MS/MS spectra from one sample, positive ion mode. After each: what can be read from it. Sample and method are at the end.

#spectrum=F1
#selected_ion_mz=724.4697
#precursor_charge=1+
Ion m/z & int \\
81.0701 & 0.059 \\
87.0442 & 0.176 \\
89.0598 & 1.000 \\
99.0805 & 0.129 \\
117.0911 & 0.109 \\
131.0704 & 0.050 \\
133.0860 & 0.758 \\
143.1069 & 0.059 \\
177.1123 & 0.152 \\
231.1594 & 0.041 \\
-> Best ion formula, uncertain: C32H70NO16+. Confidence 0.59. tR 5.9 min.
Ranked candidates for C32H66O16 [M+NH4]+: OCCOCCOCCOCCOCCOCCOCCOCCCCOCCOCCOCCOCCOCCOCCOCCO (in silico) (0.11) | CCOCCOCCOCCOCCOCCOCCOCCOCCOCCOCCOCCOCCOCCOCCOCCO (0.04) | something else (0.85)
Peaks: m/z 81.0701 C6H9+ | m/z 87.0442 C4H7O2+ | m/z 89.0598 C4H9O2+ | m/z 99.0805 C6H11O+ | m/z 117.0911 C6H13O2+ | m/z 131.0704 C6H11O3+ | m/z 133.0860 C6H13O3+ | m/z 143.1069 C8H15O2+ | m/z 177.1123 C8H17O4+ | m/z 231.1594 C12H23O4+

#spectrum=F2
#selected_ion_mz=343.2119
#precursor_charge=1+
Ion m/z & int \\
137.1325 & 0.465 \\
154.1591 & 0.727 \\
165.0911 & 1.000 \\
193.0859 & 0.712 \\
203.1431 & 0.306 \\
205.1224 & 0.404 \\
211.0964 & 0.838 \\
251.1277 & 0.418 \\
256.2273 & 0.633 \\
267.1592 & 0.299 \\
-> Ion C18H31O6+, likely [M+H]+ of C18H30O6; structure open. Confidence 0.77. tR 5.9 min.
Peaks: m/z 137.1325 C10H17+ | m/z 165.0911 C10H13O2+ | m/z 211.0964 C11H15O4+ | m/z 267.1592 C15H23O4+

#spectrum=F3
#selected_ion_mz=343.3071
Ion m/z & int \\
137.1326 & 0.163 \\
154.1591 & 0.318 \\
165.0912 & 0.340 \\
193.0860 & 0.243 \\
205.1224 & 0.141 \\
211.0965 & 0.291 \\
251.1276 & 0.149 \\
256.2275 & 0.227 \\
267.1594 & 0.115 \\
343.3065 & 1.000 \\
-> Low-mass fragments fit 154.1591 C10H20N+, 137.1326 C10H17+. tR 5.9 min.

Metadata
Source given for the study: environmental samples
MS platform: Q Exactive
Study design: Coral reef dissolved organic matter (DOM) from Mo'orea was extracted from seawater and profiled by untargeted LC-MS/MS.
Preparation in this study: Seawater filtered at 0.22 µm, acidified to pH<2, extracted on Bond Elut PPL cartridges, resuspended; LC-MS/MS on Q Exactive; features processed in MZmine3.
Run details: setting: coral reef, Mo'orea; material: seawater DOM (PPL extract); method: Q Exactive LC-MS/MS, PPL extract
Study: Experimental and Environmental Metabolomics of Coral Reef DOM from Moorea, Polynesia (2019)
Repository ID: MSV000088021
